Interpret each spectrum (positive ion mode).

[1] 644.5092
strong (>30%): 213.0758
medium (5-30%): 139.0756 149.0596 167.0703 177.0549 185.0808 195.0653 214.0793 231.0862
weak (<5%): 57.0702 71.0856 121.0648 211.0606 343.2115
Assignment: C36H70NO8+; most likely C36H66O8 as [M+NH4]+. No structure assigned. RT = 10.3 min

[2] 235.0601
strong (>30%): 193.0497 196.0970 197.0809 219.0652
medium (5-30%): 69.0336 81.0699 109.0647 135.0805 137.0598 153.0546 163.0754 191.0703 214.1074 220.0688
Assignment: Best ion formula, uncertain: C12H11O5+. RT = 10.3 min

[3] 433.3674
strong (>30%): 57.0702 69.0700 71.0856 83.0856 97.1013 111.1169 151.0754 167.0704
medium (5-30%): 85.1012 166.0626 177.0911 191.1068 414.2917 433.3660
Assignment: Best ion formula, uncertain: C28H49O3+. This scan alone may not settle the call. RT = 10.3 min

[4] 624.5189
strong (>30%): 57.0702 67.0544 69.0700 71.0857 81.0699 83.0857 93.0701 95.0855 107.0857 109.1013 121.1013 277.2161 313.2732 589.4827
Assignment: Best ion formula, uncertain: C37H70NO6+. RT = 10.3 min

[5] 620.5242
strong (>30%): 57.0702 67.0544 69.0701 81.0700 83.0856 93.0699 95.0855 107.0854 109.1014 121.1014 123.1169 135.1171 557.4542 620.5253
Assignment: C38H70NO5+; most likely C38H66O5 as [M+NH4]+. No structure assigned. RT = 10.3 min

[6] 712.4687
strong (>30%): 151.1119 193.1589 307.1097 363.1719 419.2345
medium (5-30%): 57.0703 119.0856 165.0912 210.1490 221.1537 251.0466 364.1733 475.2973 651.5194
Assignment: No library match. No confident formula. Low-mass fragments fit 165.0912 C10H13O2+, 151.1119 C10H15O+, 57.0703 C4H9+. RT = 10.3 min

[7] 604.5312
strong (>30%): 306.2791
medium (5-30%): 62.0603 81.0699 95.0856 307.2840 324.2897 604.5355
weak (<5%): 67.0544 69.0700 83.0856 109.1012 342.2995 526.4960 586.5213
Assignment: Best ion formula, uncertain: C38H70NO4+. This scan alone may not settle the call. RT = 10.3 min

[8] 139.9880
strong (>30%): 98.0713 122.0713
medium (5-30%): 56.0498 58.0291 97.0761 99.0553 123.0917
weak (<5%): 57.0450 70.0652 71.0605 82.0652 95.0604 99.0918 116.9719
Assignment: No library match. No confident formula. RT = 10.3 min

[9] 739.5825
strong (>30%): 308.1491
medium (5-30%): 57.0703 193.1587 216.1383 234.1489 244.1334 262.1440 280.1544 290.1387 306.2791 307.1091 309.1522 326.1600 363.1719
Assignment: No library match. No confident formula. Low-mass fragments fit 57.0703 C4H9+. RT = 10.3 min

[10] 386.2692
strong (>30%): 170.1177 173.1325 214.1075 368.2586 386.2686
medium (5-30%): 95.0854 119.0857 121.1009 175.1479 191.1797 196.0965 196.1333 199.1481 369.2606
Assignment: C24H36NO3+; most likely C24H35NO3 as [M+H]+. No structure assigned. RT = 10.4 min

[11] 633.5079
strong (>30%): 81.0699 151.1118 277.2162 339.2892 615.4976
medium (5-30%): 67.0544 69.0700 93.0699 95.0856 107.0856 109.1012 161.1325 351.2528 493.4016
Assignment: Best ion formula, uncertain: C39H69O6+. RT = 10.4 min

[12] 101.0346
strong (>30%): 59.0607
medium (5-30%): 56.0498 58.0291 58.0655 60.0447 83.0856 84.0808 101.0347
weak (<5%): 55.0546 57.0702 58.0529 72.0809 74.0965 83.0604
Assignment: C3H5N2O2+; most likely C3H4N2O2 as [M+H]+. No structure assigned. Much of the strong signal is not assigned to this ion. RT = 10.4 min

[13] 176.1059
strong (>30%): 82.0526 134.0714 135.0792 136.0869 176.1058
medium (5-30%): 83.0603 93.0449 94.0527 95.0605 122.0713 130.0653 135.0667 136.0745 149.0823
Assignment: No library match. No confident formula. Mass differences fit C2H6O to 130.0653. Low-mass fragments fit 136.0869 C7H10N3+, 135.0667 C6H7N4+, 134.0714 C7H8N3+. RT = 10.4 min

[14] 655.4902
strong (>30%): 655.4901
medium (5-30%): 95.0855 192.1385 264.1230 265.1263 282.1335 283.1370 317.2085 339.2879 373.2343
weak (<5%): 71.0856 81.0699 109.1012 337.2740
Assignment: Best ion formula, uncertain: C39H68NaO6+. RT = 10.4 min

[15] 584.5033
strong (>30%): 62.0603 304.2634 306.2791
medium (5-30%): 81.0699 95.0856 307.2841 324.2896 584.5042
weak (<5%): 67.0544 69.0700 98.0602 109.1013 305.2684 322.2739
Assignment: C38H66NO3+; most likely C38H65NO3 as [M+H]+. No structure assigned. RT = 10.4 min.
Possible structures for C38H65NO3 [M+H]+ (probability): CCC=CCC=CCC=CCCCCCCCC(=O)OCCNC(=O)CCCCCCCC=CCC=CCCCCC (in silico) 10% | CCC=CCC=CCC=CCCCCCCCC(=O)N(CCO)C(=O)CCCCCCCC=CCC=CCCCCC (in silico) 5% | not listed 85%

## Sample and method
Organism: Alternaria
Mass spectrometer: Q Exactive
Study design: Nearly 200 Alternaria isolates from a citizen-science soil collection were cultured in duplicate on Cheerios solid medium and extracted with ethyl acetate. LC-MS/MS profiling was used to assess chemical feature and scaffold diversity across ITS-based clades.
Extract: ethyl acetate
Method: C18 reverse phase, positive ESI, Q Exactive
Material: fungal culture extract
Time: 3 weeks
Data set: Chemical and Genetic Fungal Diversity
Tags: LCMS, ALTERNARIA
